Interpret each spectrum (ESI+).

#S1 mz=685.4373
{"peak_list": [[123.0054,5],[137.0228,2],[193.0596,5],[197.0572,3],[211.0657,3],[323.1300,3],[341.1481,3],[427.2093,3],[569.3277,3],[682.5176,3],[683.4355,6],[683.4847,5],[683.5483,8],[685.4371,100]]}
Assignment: The ion is C42H63NaO4P+. This ion alone may not settle the call. It comes off at 339 s.

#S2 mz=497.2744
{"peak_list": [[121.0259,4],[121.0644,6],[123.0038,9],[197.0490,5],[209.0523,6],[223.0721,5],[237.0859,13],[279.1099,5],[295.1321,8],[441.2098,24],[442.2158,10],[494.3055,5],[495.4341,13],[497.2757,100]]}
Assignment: Neutral losses: C4H8 to 441.2098. By mass alone: 121.0644 C8H9O+. No confident formula. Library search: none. It comes off at 340 s.

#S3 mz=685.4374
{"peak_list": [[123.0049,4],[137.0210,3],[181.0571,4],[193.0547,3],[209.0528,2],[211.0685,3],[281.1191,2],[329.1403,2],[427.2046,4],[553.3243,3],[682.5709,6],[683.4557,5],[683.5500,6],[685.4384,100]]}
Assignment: Tentative composition C42H63NaO4P+. This ion alone may not settle the call. It comes off at 344 s.

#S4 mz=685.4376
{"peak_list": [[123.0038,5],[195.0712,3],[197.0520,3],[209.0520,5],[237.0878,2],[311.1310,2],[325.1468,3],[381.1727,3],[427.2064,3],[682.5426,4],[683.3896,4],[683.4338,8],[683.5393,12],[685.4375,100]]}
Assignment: The ion is C42H63NaO4P+. This ion alone may not settle the call. It comes off at 346 s.

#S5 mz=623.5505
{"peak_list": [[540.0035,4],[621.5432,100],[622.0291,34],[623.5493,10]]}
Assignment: Likely inorganic or metal-containing ion. It comes off at 365 s.

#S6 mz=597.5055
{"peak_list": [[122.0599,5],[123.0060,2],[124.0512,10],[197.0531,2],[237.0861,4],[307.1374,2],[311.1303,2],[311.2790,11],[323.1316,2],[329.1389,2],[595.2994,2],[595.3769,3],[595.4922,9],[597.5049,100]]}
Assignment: By mass alone: 122.0599 C7H8NO+. No confident formula. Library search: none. It comes off at 374 s.

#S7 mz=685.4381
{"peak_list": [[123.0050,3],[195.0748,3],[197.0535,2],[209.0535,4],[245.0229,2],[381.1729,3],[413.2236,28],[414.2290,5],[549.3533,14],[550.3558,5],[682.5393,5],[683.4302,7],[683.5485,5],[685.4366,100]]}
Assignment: Tentative composition C42H63NaO4P+. This ion alone may not settle the call. It comes off at 375 s.

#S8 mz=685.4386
{"peak_list": [[193.0542,2],[251.1042,3],[295.1336,2],[381.1787,2],[395.2100,2],[413.2247,57,"C25H34O3P+"],[414.2267,12],[415.2269,3],[549.3547,19],[550.3613,7],[551.3548,2],[683.4437,4],[683.5555,7],[685.4391,100,"precursor"]]}
Assignment: Tentative composition C42H63NaO4P+. This ion alone may not settle the call. It comes off at 377 s.

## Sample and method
MS platform: impact HD
Extract: methanol; C18 solid phase extraction
Material: culture supernatant (exometabolome)
Run type: medium control
Dataset: Pseudo-nitzschia multistriata
Tags: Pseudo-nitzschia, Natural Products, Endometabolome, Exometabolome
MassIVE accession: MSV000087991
